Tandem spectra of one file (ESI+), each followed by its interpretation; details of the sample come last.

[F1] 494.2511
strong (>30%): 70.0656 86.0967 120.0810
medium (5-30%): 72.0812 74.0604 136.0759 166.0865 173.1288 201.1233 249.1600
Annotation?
By mass alone: 86.0967 C5H12N+, 74.0604 C3H8NO+, 72.0812 C4H10N+, 70.0656 C4H8N+. Formula: undetermined. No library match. Observed at 2.5 min.

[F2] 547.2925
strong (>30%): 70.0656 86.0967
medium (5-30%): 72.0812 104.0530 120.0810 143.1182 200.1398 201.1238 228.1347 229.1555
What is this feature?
By mass alone: 86.0967 C5H12N+, 72.0812 C4H10N+, 70.0656 C4H8N+. Formula: undetermined. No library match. Observed at 2.6 min.

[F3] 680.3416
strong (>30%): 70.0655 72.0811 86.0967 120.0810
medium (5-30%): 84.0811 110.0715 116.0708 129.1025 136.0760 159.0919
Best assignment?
By mass alone: 159.0919 C10H11N2+, 116.0708 C5H10NO2+, 86.0967 C5H12N+, 84.0811 C5H10N+, 72.0811 C4H10N+, 70.0655 C4H8N+. Formula: undetermined. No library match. Observed at 2.6 min.

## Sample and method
Species: Mus musculus
MS platform: Q Exactive
Method: C18 UHPLC, Q Exactive, positive mode
Material: feces
Strain: C57BL/6N
Study: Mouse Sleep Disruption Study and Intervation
Tags: Sleep Disruption
